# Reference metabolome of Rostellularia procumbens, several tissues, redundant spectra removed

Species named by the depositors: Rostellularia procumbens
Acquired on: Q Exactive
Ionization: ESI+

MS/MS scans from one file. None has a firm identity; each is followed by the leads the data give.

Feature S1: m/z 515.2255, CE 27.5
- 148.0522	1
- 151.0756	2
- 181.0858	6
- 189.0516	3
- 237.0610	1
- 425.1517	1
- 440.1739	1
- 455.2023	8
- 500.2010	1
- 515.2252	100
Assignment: Ion formula C26H36NaO9+; adduct and structure open. Class: Dibenzylbutane lignans.
Peak assignments: 515.2252 C26H36NaO9+ (precursor); 500.2010 C25H33NaO9+•; 237.0610 C8H13O8+; 189.0516 C9H10NaO3+; 181.0858 C10H13O3+; 151.0756 C9H11O2+; 148.0522 C9H8O2+•

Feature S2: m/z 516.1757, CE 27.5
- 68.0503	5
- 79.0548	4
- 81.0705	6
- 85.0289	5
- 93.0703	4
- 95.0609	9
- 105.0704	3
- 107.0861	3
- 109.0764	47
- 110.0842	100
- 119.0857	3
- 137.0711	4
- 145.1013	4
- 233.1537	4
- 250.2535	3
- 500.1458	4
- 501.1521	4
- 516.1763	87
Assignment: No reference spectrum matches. No formula scored well. Fragments with one fitting formula: 109.0764 C6H9N2+, 95.0609 C5H7N2+, 81.0705 C6H9+.

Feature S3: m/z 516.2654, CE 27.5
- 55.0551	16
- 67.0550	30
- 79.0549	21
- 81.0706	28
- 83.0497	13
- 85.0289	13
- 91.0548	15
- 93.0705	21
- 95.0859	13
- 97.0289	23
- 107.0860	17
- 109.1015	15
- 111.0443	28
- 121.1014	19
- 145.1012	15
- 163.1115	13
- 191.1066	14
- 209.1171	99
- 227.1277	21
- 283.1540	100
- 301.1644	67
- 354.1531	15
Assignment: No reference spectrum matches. No formula scored well. Fragments with one fitting formula: 163.1115 C11H15O+, 145.1012 C11H13+, 121.1014 C9H13+, 111.0443 C6H7O2+, 109.1015 C8H13+, 107.0860 C8H11+, 97.0289 C5H5O2+, 95.0859 C7H11+, 93.0705 C7H9+, 91.0548 C7H7+, 85.0289 C4H5O2+, 83.0497 C5H7O+.

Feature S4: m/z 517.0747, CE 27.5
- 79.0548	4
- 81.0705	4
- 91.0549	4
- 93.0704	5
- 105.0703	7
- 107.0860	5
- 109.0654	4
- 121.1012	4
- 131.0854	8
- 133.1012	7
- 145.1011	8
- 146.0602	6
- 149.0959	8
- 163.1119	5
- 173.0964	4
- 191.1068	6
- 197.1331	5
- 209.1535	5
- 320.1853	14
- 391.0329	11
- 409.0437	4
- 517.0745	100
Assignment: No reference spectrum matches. No formula scored well. Fragments with one fitting formula: 163.1119 C11H15O+, 149.0959 C10H13O+, 145.1011 C11H13+, 133.1012 C10H13+, 131.0854 C10H11+, 121.1012 C9H13+, 109.0654 C7H9O+, 107.0860 C8H11+, 105.0703 C8H9+, 93.0704 C7H9+, 81.0705 C6H9+.

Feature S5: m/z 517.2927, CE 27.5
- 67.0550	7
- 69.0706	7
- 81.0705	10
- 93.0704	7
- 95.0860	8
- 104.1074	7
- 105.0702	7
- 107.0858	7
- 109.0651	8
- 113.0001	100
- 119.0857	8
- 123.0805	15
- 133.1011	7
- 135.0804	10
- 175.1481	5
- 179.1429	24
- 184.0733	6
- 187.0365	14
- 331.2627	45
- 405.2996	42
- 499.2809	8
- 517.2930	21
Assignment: Tentative composition C26H46O8P+.
Peak assignments: 517.2930 C26H46O8P+ (precursor); 405.2996 C25H41O4+; 331.2627 C22H35O2+; 187.0365 C4H12O6P+; 179.1429 C12H19O+; 175.1481 C13H19+; 135.0804 C9H11O+; 133.1011 C10H13+; 123.0805 C8H11O+; 119.0857 C9H11+; 113.0001 CH6O4P+; 109.0651 C7H9O+; 107.0858 C8H11+; 105.0702 C8H9+; 95.0860 C7H11+; 93.0704 C7H9+; 81.0705 C6H9+; 69.0706 C5H9+; 67.0550 C5H7+

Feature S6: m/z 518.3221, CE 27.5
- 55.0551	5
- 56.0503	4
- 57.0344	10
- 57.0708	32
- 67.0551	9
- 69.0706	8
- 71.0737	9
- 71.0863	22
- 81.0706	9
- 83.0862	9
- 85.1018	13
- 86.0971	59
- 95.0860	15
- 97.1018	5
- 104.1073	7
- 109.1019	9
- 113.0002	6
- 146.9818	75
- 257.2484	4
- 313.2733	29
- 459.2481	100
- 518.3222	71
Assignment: Likely the lipid LPC 16:0 (C24H50NO7P, [M+Na]+).
Peak assignments: 518.3222 C24H50NNaO7P+ (precursor); 459.2481 C21H41NaO7P+; 313.2733 C19H37O3+; 146.9818 C2H5NaO4P+; 109.1019 C8H13+; 104.1073 C5H14NO+; 97.1018 C7H13+; 95.0860 C7H11+; 86.0971 C5H12N+; 85.1018 C6H13+; 83.0862 C6H11+; 81.0706 C6H9+; 71.0863 C5H11+; 69.0706 C5H9+; 67.0551 C5H7+; 57.0708 C4H9+; 57.0344 C3H5O+; 55.0551 C4H7+

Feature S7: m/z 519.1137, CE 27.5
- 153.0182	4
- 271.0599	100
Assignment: [M+H]+ of C24H22O13; probably O=C(O)CC(=O)OCC1OC(Oc2cc(O)c3c(=O)cc(-c4ccc(O)cc4)oc3c2)C(O)C(O)C1O or a near isomer.
Peak assignments: 271.0599 C15H11O5+; 153.0182 C7H5O4+

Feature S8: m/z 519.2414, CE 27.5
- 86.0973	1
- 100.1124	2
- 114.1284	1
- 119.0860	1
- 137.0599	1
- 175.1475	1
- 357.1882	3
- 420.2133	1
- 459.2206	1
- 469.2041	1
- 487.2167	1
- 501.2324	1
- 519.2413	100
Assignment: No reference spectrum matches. No formula scored well. Losses from the precursor: H2O to 501.2324, CH4O to 487.2167, C2H4O2 to 459.2206, C6H10O5 to 357.1882. Fragments with one fitting formula: 137.0599 C8H9O2+, 119.0860 C9H11+, 100.1124 C6H14N+.

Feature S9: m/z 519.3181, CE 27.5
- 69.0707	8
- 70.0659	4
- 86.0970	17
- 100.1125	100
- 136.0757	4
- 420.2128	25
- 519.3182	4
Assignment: Tentative composition C27H43N4O6+.
Peak assignments: 519.3182 C27H43N4O6+ (precursor); 420.2128 C21H30N3O6+; 100.1125 C6H14N+; 86.0970 C5H12N+; 70.0659 C4H8N+; 69.0707 C5H9+

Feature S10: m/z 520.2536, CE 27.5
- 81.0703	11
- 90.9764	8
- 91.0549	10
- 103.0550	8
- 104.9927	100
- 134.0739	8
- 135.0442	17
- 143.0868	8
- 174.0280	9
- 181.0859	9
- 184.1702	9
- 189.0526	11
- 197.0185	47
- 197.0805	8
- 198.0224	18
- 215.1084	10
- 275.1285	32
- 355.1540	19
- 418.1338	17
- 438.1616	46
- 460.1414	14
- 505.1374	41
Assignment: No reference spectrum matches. No formula scored well. Fragments with one fitting formula: 81.0703 C6H9+.

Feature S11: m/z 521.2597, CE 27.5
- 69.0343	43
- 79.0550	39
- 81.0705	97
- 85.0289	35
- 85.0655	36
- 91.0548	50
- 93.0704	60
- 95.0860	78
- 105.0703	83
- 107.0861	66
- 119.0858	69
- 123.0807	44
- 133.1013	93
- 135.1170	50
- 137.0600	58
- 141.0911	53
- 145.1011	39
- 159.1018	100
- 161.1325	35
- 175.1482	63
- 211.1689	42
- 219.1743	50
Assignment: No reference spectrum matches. No formula scored well. Fragments with one fitting formula: 161.1325 C12H17+, 159.1018 C8H15O3+, 145.1011 C11H13+, 141.0911 C8H13O2+, 137.0600 C8H9O2+, 135.1170 C10H15+, 133.1013 C10H13+, 123.0807 C8H11O+, 119.0858 C9H11+, 107.0861 C8H11+, 105.0703 C8H9+, 95.0860 C7H11+, 93.0704 C7H9+, 91.0548 C7H7+, 85.0289 C4H5O2+.

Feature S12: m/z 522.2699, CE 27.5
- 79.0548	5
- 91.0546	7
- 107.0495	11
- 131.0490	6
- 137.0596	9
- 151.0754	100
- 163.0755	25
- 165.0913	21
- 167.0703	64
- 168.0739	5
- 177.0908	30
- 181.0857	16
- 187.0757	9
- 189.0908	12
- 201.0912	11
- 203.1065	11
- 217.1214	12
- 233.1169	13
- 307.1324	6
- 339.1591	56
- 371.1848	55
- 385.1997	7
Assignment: Tentative composition C27H40NO9+.
Possible structures for C27H36O9 [M+NH4]+ (probability): 0.19 COc1ccc(CC(COC(C)=O)C(COC(C)=O)Cc2cc(OC)c(OC)c(OC)c2)cc1OC; 0.81 not listed
Peak assignments: 371.1848 C22H27O5+; 233.1169 C14H17O3+; 203.1065 C13H15O2+; 201.0912 C13H13O2+; 189.0908 C12H13O2+; 187.0757 C12H11O2+; 181.0857 C10H13O3+; 177.0908 C11H13O2+; 167.0703 C9H11O3+; 165.0913 C10H13O2+; 163.0755 C10H11O2+; 151.0754 C9H11O2+; 137.0596 C8H9O2+; 131.0490 C9H7O+; 107.0495 C7H7O+; 91.0546 C7H7+; 79.0548 C6H7+

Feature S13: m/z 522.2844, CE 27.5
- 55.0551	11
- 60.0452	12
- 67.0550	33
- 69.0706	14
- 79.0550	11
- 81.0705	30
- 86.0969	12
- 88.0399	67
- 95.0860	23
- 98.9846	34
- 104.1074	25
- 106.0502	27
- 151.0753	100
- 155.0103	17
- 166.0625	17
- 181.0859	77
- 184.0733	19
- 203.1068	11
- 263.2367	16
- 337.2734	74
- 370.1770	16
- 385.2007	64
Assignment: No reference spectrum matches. Formula candidates: C31H40NO6+ (71% of fragment height). Assuming C31H40NO6+: fragments: 385.2007 C23H29O5+, 263.2367 C18H31O+, 203.1068 C13H15O2+, 181.0859 C10H13O3+, 151.0753 C9H11O2+, 106.0502 C3H8NO3+, 104.1074 C5H14NO+, 95.0860 C7H11+, 88.0399 C3H6NO2+, 86.0969 C5H12N+, 81.0705 C6H9+, 79.0550 C6H7+, 69.0706 C5H9+, 67.0550 C5H7+, 60.0452 C2H6NO+, 55.0551 C4H7+.

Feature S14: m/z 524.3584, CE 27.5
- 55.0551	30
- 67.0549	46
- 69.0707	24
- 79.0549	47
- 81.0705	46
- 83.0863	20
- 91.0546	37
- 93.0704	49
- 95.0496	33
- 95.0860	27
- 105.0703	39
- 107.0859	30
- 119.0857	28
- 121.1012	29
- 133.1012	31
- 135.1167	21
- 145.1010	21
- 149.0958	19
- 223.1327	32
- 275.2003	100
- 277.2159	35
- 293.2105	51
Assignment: Tentative composition C29H50NO7+.
Peak assignments: 293.2105 C18H29O3+; 277.2159 C18H29O2+; 275.2003 C18H27O2+; 223.1327 C13H19O3+; 149.0958 C10H13O+; 145.1010 C11H13+; 135.1167 C10H15+; 133.1012 C10H13+; 121.1012 C9H13+; 119.0857 C9H11+; 107.0859 C8H11+; 105.0703 C8H9+; 95.0860 C7H11+; 95.0496 C6H7O+; 93.0704 C7H9+; 91.0546 C7H7+; 83.0863 C6H11+; 81.0705 C6H9+; 79.0549 C6H7+; 69.0707 C5H9+; 67.0549 C5H7+; 55.0551 C4H7+

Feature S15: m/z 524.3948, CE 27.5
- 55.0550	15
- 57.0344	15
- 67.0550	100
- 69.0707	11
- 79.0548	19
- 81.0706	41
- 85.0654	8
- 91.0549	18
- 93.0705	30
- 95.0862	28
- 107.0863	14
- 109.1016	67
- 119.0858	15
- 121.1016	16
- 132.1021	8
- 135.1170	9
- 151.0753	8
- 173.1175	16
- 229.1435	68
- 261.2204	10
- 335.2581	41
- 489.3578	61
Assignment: Tentative composition C30H54NO6+.
Peak assignments: 489.3578 C30H49O5+; 335.2581 C21H35O3+; 229.1435 C12H21O4+; 173.1175 C9H17O3+; 151.0753 C9H11O2+; 135.1170 C10H15+; 121.1016 C9H13+; 119.0858 C9H11+; 109.1016 C8H13+; 107.0863 C8H11+; 95.0862 C7H11+; 93.0705 C7H9+; 91.0549 C7H7+; 85.0654 C5H9O+; 81.0706 C6H9+; 79.0548 C6H7+; 69.0707 C5H9+; 67.0550 C5H7+; 57.0344 C3H5O+; 55.0550 C4H7+

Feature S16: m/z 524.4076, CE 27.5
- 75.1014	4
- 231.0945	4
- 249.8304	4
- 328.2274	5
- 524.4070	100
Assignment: Ion formula C27H59NO6P+; adduct and structure open.

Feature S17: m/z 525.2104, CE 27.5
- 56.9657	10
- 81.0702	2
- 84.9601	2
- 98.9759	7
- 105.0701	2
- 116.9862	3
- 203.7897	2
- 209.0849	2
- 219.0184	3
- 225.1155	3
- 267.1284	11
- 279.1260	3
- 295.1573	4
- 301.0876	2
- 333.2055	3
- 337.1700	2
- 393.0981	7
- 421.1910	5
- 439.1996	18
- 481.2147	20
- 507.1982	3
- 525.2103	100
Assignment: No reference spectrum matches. No formula scored well. Fragments with one fitting formula: 105.0701 C8H9+, 81.0702 C6H9+.

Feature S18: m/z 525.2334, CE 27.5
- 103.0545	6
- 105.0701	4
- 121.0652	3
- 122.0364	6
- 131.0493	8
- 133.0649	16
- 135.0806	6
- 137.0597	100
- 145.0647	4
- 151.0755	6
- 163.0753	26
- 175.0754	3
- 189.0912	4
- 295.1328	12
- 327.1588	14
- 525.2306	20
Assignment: Tentatively Secoisolariciresinol monoglucoside, COc1cc(CC(CO)C(COC2OC(CO)C(O)C(O)C2O)Cc2ccc(O)c(OC)c2)ccc1O or a related isomer (C26H36O11, [M+H]+). Class: Lignan glycosides.
Possible structures for C26H36O11 [M+H]+ (probability): 0.27 Secoisolariciresinol monoglucoside, COc1cc(CC(CO)C(COC2OC(CO)C(O)C(O)C2O)Cc2ccc(O)c(OC)c2)ccc1O; 0.73 not listed
Peak assignments: 525.2306 C26H37O11+ (precursor); 327.1588 C20H23O4+; 163.0753 C10H11O2+; 151.0755 C9H11O2+; 137.0597 C8H9O2+; 135.0806 C9H11O+; 133.0649 C9H9O+; 131.0493 C9H7O+; 105.0701 C8H9+; 103.0545 C8H7+

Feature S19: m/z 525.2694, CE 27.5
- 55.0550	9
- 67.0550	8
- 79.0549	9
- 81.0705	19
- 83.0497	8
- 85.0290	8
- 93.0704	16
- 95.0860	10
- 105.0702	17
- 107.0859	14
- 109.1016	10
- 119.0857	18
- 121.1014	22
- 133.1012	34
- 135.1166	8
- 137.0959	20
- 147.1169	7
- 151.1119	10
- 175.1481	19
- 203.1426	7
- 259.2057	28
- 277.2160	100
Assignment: Tentative composition C27H41O10+.
Peak assignments: 277.2160 C18H29O2+; 259.2057 C18H27O+; 203.1426 C14H19O+; 175.1481 C13H19+; 151.1119 C10H15O+; 147.1169 C11H15+; 137.0959 C9H13O+; 135.1166 C10H15+; 133.1012 C10H13+; 121.1014 C9H13+; 119.0857 C9H11+; 109.1016 C8H13+; 107.0859 C8H11+; 105.0702 C8H9+; 95.0860 C7H11+; 93.0704 C7H9+; 85.0290 C4H5O2+; 83.0497 C5H7O+; 81.0705 C6H9+; 79.0549 C6H7+; 67.0550 C5H7+; 55.0550 C4H7+

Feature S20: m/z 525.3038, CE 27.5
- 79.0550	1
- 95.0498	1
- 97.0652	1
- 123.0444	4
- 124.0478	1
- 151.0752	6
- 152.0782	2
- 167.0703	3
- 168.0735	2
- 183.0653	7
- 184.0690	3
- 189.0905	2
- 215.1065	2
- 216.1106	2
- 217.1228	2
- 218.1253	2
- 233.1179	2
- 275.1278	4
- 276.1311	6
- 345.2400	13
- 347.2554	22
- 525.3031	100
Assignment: Tentative composition C26H46NaO9+. The call may need more than this one scan.
Peak assignments: 525.3031 C26H46NaO9+ (precursor); 347.2554 C20H36NaO3+; 345.2400 C20H34NaO3+; 275.1278 C16H19O4+; 233.1179 C14H17O3+; 217.1228 C14H17O2+; 215.1065 C14H15O2+; 189.0905 C12H13O2+; 183.0653 C9H11O4+; 167.0703 C9H11O3+; 151.0752 C9H11O2+; 123.0444 C7H7O2+; 97.0652 C6H9O+; 95.0498 C6H7O+; 79.0550 C6H7+

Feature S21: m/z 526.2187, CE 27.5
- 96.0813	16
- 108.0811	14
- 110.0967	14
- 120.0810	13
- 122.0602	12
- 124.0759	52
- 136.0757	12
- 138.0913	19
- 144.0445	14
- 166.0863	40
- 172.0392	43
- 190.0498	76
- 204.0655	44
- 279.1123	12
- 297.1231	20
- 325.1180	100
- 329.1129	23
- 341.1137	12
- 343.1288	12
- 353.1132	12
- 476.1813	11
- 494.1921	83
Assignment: Likely formula C27H31N3O8 ([M+H]+, ion C27H32N3O8+).
Peak assignments: 494.1921 C26H28N3O7+; 476.1813 C26H26N3O6+; 353.1132 C19H17N2O5+; 343.1288 C18H19N2O5+; 341.1137 C18H17N2O5+; 329.1129 C17H17N2O5+; 325.1180 C18H17N2O4+; 297.1231 C17H17N2O3+; 279.1123 C17H15N2O2+; 204.0655 C11H10NO3+; 190.0498 C10H8NO3+; 172.0392 C10H6NO2+; 166.0863 C9H12NO2+; 144.0445 C9H6NO+; 138.0913 C8H12NO+; 136.0757 C8H10NO+; 124.0759 C7H10NO+; 122.0602 C7H8NO+; 120.0810 C8H10N+; 110.0967 C7H12N+; 108.0811 C7H10N+; 96.0813 C6H10N+

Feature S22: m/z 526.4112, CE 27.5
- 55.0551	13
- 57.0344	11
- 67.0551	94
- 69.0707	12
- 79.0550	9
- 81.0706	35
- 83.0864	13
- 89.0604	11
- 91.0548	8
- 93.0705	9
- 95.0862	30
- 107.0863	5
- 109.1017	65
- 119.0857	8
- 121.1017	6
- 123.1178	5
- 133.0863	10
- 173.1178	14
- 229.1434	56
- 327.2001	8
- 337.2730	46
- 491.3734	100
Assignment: Likely formula C30H52O6 ([M+NH4]+, ion C30H56NO6+). Class: Glycerolipids.
Peak assignments: 491.3734 C30H51O5+; 229.1434 C12H21O4+; 173.1178 C9H17O3+; 123.1178 C9H15+; 121.1017 C9H13+; 119.0857 C9H11+; 109.1017 C8H13+; 107.0863 C8H11+; 95.0862 C7H11+; 93.0705 C7H9+; 91.0548 C7H7+; 83.0864 C6H11+; 81.0706 C6H9+; 79.0550 C6H7+; 69.0707 C5H9+; 67.0551 C5H7+; 57.0344 C3H5O+; 55.0551 C4H7+
